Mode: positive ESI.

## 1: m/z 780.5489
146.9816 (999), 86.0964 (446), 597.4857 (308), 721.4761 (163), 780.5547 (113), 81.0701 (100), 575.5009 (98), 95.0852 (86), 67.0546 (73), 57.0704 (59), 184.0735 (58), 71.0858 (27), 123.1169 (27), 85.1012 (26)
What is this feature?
C42H80NNaO8P+; most likely C42H80NO8P as [M+Na]+. No structure assigned. Likely class: Glycerophospholipids. (p = 0.89). Eluted at 13.0 min.
Peaks: m/z 57.0704 C4H9+; m/z 67.0546 C5H7+; m/z 81.0701 C6H9+; m/z 86.0964 C5H12N+; m/z 95.0852 C7H11+; m/z 146.9816 C2H5NaO4P+; m/z 721.4761 C39H71NaO8P+ (C3H9N lost); m/z 780.5547 C42H80NNaO8P+ (precursor)

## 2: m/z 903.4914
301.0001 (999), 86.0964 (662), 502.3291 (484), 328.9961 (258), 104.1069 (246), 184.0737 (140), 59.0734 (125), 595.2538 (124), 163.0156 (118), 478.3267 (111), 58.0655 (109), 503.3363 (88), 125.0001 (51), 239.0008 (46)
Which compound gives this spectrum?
No formula scored well. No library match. Eluted at 12.9 min.

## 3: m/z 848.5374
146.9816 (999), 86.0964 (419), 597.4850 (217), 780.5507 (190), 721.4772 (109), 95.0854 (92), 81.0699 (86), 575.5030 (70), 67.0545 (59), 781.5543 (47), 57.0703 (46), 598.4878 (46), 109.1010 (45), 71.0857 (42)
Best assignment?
No formula scored well. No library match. Eluted at 12.8 min.

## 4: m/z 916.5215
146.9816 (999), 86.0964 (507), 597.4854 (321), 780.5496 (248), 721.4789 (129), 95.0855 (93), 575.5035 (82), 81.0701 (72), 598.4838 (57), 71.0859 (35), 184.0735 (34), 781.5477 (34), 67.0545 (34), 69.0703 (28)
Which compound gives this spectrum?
No formula scored well. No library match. Eluted at 12.8 min.

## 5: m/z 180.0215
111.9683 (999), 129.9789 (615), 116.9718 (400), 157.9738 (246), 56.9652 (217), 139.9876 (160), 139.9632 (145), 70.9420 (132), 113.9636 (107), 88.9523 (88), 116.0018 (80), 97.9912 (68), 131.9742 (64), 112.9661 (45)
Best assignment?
Likely inorganic or metal-containing ion. (p = 0.80). Eluted at 13.0 min.

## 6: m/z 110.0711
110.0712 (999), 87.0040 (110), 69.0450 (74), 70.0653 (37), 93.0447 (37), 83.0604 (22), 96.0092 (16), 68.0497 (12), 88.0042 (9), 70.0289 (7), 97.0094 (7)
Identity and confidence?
Composition C5H8N3+; not identified further. (p = 1.00). Eluted at 12.7 min.
Peaks: m/z 68.0497 C4H6N+ (CH2N2 lost); m/z 69.0450 C3H5N2+ (C2H3N lost); m/z 70.0653 C4H8N+ (CN2 lost); m/z 83.0604 C4H7N2+ (HCN lost); m/z 93.0447 C5H5N2+ (NH3 lost); m/z 110.0712 C5H8N3+ (precursor)

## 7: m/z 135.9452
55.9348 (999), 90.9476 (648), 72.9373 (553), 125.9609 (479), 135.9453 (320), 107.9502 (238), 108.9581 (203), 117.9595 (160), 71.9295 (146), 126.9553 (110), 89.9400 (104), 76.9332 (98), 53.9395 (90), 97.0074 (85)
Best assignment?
Likely inorganic or metal-containing ion. (p = 0.80). Eluted at 13.5 min.

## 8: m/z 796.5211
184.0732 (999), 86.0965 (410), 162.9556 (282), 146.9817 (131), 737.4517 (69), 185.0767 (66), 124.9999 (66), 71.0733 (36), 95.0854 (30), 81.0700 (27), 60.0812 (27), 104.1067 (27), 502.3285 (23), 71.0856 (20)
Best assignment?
Best ion formula, uncertain: C45H76NNaO7P+. This ion alone may not settle the call. (p = 0.75). Eluted at 12.9 min.
Peaks: m/z 86.0965 C5H12N+; m/z 146.9817 C2H5NaO4P+; m/z 737.4517 C42H67NaO7P+ (C3H9N lost)

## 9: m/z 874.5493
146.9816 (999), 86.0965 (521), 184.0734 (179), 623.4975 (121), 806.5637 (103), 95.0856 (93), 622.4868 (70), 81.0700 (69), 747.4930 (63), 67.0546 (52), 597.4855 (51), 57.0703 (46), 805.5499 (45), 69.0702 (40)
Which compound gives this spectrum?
No formula scored well. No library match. Eluted at 12.8 min.

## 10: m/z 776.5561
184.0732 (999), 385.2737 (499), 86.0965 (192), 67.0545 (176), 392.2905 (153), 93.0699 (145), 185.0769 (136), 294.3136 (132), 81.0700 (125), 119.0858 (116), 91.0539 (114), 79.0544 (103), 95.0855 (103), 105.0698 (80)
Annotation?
Best ion formula, uncertain: C45H79NO7P+. Likely class: Glycerophospholipids. (p = 0.85). Eluted at 12.8 min.
Peaks: m/z 67.0545 C5H7+; m/z 79.0544 C6H7+; m/z 81.0700 C6H9+; m/z 86.0965 C5H12N+; m/z 91.0539 C7H7+; m/z 93.0699 C7H9+; m/z 95.0855 C7H11+; m/z 105.0698 C8H9+; m/z 119.0858 C9H11+; m/z 184.0732 C5H15NO4P+; m/z 294.3136 C20H40N+; m/z 392.2905 C20H43NO4P+

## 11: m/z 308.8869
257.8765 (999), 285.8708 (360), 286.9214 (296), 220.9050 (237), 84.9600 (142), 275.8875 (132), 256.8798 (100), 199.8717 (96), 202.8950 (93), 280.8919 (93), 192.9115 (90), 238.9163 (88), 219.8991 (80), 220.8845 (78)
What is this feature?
Likely inorganic or metal-containing ion. (p = 0.80). Eluted at 13.1 min.

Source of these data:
Source: Homo sapiens
Instrument: Q Exactive
Method: Kinetex 1.3 um C18
Material: serum (NIST SRM 1950)
Extract: 80% ethanol
Dose: dilution factor 625
Data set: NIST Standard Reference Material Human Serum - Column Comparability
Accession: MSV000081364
